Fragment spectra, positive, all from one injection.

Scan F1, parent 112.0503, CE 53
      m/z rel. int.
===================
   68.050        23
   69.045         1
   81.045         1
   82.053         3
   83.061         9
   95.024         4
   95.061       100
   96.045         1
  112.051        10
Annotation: Ion formula C4H6N3O+; adduct and structure open. Some main peaks are unassigned, so the spectrum may be mixed. The spectrum may be mixed. Eluted at 1198 s.

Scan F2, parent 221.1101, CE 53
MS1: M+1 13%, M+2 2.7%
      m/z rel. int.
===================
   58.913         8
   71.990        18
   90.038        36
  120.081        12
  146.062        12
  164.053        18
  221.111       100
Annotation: [M+H]+ of C12H16N2S; probably Xylazine, Cc1cccc(C)c1NC1=NCCCS1 or a near isomer. (p = 0.79). Eluted at 1181 s.
Possible structures for C12H16N2S [M+H]+ (probability): Xylazine, Cc1cccc(C)c1NC1=NCCCS1, p=42% | N-(2,4-dimethylphenyl)-5,6-dihydro-4H-1,3-thiazin-2-amine, Cc1ccc(NC2=NCCCS2)c(C)c1, p=8% | something else, p=50%
Annotated peaks: 71.990 C2H2NS+ | 90.038 C3H8NS+ | 120.081 C8H10N+ | 164.053 C9H10NS+ (loss of C3H7N) | 221.111 C12H17N2S+ (precursor)

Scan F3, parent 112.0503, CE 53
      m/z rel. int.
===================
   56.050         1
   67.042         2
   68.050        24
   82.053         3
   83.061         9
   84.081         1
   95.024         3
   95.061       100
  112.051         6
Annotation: Ion formula C4H6N3O+; adduct and structure open. Some main peaks are unassigned, so the spectrum may be mixed. The spectrum may be mixed. Eluted at 1171 s.

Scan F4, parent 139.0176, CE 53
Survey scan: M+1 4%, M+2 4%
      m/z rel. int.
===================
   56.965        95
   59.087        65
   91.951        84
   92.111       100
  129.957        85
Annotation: Likely inorganic or metal-containing ion. (p = 0.65). Eluted at 1188 s.

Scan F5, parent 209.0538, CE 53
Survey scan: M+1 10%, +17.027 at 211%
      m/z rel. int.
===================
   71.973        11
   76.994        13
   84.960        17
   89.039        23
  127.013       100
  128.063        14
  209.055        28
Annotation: Ion formula C12H12ClO+; adduct and structure open. What was isolated is the M+2 isotope of that ion. Eluted at 1168 s.

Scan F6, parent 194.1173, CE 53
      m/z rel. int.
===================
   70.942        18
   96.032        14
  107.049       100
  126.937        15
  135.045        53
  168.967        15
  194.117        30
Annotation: Losses from the precursor: C3H9N to 135.045. No formula scored well. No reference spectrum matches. Eluted at 1175 s.

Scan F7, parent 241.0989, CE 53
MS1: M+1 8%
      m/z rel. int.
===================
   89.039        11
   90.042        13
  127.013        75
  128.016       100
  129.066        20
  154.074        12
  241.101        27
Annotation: No formula scored well. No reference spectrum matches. Eluted at 1181 s.

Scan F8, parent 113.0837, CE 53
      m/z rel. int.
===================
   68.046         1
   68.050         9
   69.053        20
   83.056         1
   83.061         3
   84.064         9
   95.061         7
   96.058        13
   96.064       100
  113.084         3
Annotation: No formula scored well. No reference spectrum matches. The spectrum may be mixed. Eluted at 1182 s.

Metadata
Organism or sample type: Rattus norvegicus
MS platform: Thermo Q Exactive Orbitrap
Study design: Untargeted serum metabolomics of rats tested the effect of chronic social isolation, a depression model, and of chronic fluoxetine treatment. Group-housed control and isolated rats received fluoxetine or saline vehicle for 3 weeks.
Health: control (group housed)
Material: serum
Dose: 15 mg/kg/day
Time: 3 weeks treatment
Treatment: fluoxetine
Project: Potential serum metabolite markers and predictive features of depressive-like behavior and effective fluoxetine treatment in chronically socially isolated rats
